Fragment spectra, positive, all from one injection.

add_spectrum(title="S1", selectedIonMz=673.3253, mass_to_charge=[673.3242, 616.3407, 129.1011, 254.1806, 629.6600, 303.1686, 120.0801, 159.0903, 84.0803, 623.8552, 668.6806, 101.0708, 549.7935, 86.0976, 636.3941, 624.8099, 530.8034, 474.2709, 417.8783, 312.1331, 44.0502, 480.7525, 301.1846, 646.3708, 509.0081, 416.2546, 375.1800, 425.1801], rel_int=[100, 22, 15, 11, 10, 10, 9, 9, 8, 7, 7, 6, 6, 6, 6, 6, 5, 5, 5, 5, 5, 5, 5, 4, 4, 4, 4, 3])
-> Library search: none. No confident formula. Fragments with one fitting formula: 101.0708 C4H9N2O+, 84.0803 C5H10N+.

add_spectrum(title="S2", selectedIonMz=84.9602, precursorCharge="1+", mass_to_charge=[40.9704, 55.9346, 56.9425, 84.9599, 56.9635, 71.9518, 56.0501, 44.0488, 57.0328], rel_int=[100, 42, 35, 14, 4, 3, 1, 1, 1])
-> Reads as inorganic or metal-containing ion.

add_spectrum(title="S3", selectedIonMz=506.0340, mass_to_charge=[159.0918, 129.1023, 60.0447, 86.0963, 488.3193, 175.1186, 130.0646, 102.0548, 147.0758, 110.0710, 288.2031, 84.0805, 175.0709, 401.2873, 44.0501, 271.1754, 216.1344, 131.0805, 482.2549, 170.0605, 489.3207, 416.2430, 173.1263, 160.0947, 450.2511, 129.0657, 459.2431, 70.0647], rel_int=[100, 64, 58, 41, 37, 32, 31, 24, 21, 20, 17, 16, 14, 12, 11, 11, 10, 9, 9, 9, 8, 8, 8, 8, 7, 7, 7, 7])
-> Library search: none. Formula candidates: C11H18N5O14P2+ 0.11. Fragments with one fitting formula: 159.0918 C10H11N2+, 147.0758 C5H11N2O3+, 130.0646 C9H8N+, 129.1023 C6H13N2O+, 129.0657 C5H9N2O2+, 110.0710 C5H8N3+, 102.0548 C4H8NO2+, 86.0963 C5H12N+, 84.0805 C5H10N+, 70.0647 C4H8N+, 60.0447 C2H6NO+.

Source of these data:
Organism or sample type: Homo sapiens
Instrument: 6545 Q-TOF LC/MS
Study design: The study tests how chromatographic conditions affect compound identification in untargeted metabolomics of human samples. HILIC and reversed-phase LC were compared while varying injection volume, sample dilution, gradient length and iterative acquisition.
Dose: 25 uL injection
Data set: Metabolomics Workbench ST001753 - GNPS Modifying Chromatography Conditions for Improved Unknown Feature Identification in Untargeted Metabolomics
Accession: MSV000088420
